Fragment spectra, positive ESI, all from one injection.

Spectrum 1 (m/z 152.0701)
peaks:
  89.945: 8
  105.961: 6
  107.037: 7
  107.935: 7
  108.044: 100  # C6H6NO+ loss of C2H4O
  109.047: 6
  110.059: 12  # C6H8NO+ loss of C2H2O
  118.025: 6
  118.977: 6
  131.035: 6
  134.053: 7
  136.038: 88  # C7H6NO2+ loss of CH4
  136.059: 11
  137.044: 6
Annotation: Likely formula C8H9NO2 ([M+H]+, ion C8H10NO2+). A better scan would help confirm this. It comes off at 95 s.

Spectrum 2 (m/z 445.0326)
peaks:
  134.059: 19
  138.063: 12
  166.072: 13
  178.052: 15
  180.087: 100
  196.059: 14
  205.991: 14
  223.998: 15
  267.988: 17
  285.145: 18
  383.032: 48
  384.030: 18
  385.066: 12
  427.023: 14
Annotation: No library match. Candidate ion formulas, none certain: C19H13N2O9S+, score 0.08. Precursor loses H2O to 427.023. It comes off at 96 s.

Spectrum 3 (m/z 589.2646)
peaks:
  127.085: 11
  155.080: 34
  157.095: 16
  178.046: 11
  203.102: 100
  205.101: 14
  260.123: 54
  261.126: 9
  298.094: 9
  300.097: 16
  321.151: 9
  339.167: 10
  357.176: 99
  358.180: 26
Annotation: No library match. No formula scored well. It comes off at 98 s.

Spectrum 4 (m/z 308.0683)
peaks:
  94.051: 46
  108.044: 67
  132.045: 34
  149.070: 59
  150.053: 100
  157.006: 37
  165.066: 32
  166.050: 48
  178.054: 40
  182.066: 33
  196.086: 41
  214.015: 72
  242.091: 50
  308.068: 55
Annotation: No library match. Candidate ion formulas, none certain: C13H14N3O4S+, score 0.67. Top candidate: [M+H]+ of C13H13N3O4S. Under C13H14N3O4S+: assigned ions: 242.091 C13H12N3O2+, 214.015 C8H8NO4S+, 196.086 C12H10N3+, 166.050 C8H8NO3+, 165.066 C8H9N2O2+, 157.006 C5H5N2O2S+, 150.053 C8H8NO2+, 149.070 C8H9N2O+, 132.045 C8H6NO+, 108.044 C6H6NO+. It comes off at 103 s.

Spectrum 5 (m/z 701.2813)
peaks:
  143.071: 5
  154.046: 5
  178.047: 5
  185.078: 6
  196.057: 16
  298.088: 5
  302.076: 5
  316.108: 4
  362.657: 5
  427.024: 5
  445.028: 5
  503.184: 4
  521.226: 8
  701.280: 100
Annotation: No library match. No formula scored well. It comes off at 105 s.

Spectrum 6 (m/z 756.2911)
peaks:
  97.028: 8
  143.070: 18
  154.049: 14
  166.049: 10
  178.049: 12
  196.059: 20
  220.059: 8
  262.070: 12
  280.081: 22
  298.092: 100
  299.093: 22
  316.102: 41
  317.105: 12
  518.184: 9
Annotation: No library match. Candidate ion formulas, none certain: C31H50NO20+, score 0.17. It comes off at 105 s.

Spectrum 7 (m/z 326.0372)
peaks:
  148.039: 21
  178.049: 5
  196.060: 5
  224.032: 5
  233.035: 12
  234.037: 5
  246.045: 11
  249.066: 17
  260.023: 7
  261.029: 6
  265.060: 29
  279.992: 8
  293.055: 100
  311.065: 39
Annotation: Likely metal adduct ion. It comes off at 106 s.

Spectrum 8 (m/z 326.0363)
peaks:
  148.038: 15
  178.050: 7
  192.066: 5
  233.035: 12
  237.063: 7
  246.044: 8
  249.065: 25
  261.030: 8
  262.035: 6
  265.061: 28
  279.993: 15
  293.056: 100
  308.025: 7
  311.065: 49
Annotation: Likely metal adduct ion. It comes off at 107 s.

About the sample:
Listed for the study as a whole: Homo sapiens, Rattus norvegicus
Instrument: maXis
Preparation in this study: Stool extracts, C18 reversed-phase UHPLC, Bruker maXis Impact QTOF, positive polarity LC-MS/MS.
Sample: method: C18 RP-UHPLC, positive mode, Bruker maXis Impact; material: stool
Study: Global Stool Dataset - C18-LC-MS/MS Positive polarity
